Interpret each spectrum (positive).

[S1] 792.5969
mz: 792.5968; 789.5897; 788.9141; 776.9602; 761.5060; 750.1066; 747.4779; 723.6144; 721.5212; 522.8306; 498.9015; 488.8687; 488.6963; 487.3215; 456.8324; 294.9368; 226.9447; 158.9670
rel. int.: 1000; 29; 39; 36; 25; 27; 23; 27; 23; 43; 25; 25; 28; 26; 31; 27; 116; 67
Composition C44H83NNaO9+; not identified further. This ion alone may not settle the call. Eluted at 9.6 min.

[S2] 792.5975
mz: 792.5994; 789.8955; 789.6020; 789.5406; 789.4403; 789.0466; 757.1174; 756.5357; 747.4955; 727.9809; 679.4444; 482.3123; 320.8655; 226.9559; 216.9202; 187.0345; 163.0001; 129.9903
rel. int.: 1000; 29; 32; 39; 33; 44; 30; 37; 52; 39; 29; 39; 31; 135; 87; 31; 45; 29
Composition C44H83NNaO9+; not identified further. This ion alone may not settle the call. Eluted at 9.6 min.

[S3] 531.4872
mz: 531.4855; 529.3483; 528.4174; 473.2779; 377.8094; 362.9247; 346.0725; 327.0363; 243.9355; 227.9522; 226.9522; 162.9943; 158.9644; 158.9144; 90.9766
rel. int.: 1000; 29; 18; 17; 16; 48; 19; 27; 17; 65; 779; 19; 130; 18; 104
Tentative composition C32H64N2NaO2+. This ion alone may not settle the call. Eluted at 9.7 min.

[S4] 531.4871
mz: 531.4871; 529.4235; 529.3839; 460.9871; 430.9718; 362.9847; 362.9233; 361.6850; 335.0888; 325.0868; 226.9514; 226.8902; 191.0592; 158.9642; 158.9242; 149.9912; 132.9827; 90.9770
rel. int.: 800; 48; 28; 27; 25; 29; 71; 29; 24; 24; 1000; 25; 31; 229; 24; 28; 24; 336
Composition C32H64N2NaO2+; not identified further. This ion alone may not settle the call. Much of the strong signal is not assigned to this ion. Eluted at 9.7 min.

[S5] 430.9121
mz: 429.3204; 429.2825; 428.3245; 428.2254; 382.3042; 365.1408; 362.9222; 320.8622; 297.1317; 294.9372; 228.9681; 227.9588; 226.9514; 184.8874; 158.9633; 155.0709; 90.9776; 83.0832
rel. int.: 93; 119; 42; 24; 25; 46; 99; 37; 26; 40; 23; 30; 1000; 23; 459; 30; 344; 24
Likely inorganic or metal-containing ion. Confidence 0.80. Eluted at 9.8 min.

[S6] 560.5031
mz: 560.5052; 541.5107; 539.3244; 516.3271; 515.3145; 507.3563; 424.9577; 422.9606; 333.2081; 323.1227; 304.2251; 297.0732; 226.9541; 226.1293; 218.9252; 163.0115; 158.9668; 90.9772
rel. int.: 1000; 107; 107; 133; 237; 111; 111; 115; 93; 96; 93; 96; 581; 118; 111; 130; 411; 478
Tentative composition C36H66NO3+. A better scan would help confirm this. Eluted at 9.9 min.

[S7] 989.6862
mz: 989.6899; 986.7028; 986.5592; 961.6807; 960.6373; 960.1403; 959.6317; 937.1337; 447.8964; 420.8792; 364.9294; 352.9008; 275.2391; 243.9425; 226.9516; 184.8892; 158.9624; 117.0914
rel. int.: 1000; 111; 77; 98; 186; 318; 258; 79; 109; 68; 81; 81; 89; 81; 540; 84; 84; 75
By mass alone: 117.0914 C6H13O2+. Eluted at 9.9 min.

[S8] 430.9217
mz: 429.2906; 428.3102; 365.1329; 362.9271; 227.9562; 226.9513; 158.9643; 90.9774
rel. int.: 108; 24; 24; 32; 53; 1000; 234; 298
Likely inorganic or metal-containing ion. Confidence 0.80. Eluted at 9.9 min.

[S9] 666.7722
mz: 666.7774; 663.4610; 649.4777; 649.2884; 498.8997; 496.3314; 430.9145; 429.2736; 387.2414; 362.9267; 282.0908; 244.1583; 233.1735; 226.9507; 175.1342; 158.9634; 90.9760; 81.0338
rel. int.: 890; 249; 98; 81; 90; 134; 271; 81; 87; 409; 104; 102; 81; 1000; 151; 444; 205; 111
Likely inorganic or metal-containing ion. Confidence 0.80. Eluted at 9.9 min.

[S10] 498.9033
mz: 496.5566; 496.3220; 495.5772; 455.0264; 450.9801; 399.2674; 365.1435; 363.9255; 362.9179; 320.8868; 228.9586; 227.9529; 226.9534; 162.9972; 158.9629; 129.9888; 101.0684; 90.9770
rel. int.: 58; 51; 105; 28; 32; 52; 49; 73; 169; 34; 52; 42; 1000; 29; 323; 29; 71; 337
Likely inorganic or metal-containing ion. Confidence 0.80. Eluted at 10.0 min.

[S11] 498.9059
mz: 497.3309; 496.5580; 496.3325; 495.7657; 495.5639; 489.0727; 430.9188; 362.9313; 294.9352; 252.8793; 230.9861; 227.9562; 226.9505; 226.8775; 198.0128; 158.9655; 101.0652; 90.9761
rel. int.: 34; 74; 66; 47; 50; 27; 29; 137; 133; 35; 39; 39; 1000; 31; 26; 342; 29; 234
Likely inorganic or metal-containing ion. Confidence 0.80. Eluted at 10.0 min.

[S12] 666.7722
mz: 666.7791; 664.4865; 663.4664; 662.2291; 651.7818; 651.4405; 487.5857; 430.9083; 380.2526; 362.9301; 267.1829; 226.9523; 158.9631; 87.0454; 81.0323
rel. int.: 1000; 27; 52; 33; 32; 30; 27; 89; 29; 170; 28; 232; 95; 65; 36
Likely inorganic or metal-containing ion. Confidence 0.80. Eluted at 10.0 min.

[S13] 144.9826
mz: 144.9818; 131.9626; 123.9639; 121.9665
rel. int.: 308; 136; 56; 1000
Likely inorganic or metal-containing ion. Confidence 0.80. Eluted at 10.0 min.

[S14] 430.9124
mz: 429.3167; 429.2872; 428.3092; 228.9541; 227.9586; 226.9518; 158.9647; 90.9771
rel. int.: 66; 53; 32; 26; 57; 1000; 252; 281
Likely inorganic or metal-containing ion. Confidence 0.80. Eluted at 10.0 min.

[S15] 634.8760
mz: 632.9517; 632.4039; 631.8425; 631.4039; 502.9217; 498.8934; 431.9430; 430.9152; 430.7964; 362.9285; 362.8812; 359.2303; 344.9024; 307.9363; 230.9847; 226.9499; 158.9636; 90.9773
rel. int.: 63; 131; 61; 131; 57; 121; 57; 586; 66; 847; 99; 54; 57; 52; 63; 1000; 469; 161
Likely inorganic or metal-containing ion. Confidence 0.80. Eluted at 10.1 min.

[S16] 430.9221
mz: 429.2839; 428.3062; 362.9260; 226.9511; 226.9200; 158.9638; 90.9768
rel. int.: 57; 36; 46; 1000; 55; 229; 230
Likely inorganic or metal-containing ion. Confidence 0.80. Eluted at 10.1 min.

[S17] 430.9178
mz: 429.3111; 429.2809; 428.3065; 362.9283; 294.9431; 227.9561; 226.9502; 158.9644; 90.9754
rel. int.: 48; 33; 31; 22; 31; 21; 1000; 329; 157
Likely inorganic or metal-containing ion. Confidence 0.80. Eluted at 10.2 min.

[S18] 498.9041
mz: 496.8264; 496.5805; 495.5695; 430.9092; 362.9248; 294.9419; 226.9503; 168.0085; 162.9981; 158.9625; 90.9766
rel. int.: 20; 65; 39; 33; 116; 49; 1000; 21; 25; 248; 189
Likely inorganic or metal-containing ion. Confidence 0.80. Eluted at 10.2 min.

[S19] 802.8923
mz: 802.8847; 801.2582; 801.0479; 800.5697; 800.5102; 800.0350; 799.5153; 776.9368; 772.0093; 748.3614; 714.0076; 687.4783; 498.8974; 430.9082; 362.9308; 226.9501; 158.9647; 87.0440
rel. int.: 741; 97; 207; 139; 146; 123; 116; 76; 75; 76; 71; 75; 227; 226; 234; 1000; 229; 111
By mass alone: 87.0440 C4H7O2+. Eluted at 10.2 min.

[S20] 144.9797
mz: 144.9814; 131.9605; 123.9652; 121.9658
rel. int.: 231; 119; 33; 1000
Likely inorganic or metal-containing ion. A better scan would help confirm this. Confidence 0.56. Eluted at 10.2 min.

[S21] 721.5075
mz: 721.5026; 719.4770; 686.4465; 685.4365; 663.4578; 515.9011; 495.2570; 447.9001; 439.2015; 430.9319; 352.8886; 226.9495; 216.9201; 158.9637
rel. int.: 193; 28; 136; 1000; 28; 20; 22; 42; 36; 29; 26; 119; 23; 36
Tentative composition C44H70N2O4P+. This ion alone may not settle the call. Much of the strong signal is not assigned to this ion. Eluted at 10.2 min.

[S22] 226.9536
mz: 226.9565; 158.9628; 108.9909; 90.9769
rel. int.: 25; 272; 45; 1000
Likely inorganic or metal-containing ion. Confidence 0.80. Eluted at 10.3 min.

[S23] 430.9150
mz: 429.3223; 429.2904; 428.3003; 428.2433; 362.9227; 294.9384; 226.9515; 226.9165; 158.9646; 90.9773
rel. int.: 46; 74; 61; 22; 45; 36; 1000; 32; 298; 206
Likely inorganic or metal-containing ion. Confidence 0.80. Eluted at 10.3 min.

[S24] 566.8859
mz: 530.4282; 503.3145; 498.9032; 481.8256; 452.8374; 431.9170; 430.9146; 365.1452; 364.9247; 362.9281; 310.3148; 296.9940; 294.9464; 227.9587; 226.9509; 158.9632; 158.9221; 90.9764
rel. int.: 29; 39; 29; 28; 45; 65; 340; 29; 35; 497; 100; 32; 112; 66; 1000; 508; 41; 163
Likely inorganic or metal-containing ion. Confidence 0.80. Eluted at 10.3 min.

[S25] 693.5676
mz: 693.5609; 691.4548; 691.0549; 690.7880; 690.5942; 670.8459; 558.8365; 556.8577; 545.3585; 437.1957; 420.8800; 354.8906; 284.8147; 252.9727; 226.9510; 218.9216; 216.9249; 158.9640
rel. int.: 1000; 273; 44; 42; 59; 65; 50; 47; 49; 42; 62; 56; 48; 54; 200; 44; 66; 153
Likely inorganic or metal-containing ion. Confidence 0.65. Eluted at 10.3 min.

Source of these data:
Sample origin: Homo sapiens
Acquired on: maXis
Study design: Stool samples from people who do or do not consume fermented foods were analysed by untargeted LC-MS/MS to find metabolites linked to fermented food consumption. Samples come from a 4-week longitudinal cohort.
Run details: material: feces
Project: Danone fermentation study
